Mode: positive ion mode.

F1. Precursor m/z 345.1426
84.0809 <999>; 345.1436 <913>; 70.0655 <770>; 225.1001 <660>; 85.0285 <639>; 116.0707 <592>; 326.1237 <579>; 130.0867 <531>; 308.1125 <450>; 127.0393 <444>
Ion C13H26KN2O6+, likely [M+K]+ of C13H26N2O6; structure open. Class: Organooxygen compounds. This ion alone may not settle the call. Eluted at 0.3 min.
Peak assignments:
70.0655: C4H8N+
84.0809: C5H10N+
85.0285: C4H5O2+
116.0707: C5H10NO2+
127.0393: C6H7O3+
130.0867: C6H12NO2+
225.1001: C9H18KN2O2+
345.1436: C13H26KN2O6+ (precursor)

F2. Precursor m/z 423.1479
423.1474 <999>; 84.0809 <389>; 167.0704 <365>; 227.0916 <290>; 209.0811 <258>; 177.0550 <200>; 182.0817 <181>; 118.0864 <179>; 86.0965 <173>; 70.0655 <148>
Low-mass fragments fit 118.0864 C5H12NO2+, 86.0965 C5H12N+, 84.0809 C5H10N+, 70.0655 C4H8N+. No confident formula. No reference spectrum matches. Eluted at 0.3 min.

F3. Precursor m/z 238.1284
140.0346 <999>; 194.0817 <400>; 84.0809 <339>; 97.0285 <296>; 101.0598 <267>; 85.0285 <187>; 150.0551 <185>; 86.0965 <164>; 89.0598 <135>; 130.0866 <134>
Best ion formula, uncertain: C9H20NO6+. Eluted at 0.3 min.
Peak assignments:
84.0809: C5H10N+
85.0285: C4H5O2+
86.0965: C5H12N+
89.0598: C4H9O2+
97.0285: C5H5O2+
101.0598: C5H9O2+
130.0866: C6H12NO2+
140.0346: C6H6NO3+ (loss of C3H14O3)
150.0551: C8H8NO2+ (loss of CH12O4)

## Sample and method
Sample origin: Homo sapiens
Instrument: Q Exactive
Study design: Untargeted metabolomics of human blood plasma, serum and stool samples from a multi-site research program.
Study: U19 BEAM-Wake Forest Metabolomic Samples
Keywords: Serum, Plasma, Fecal
Repository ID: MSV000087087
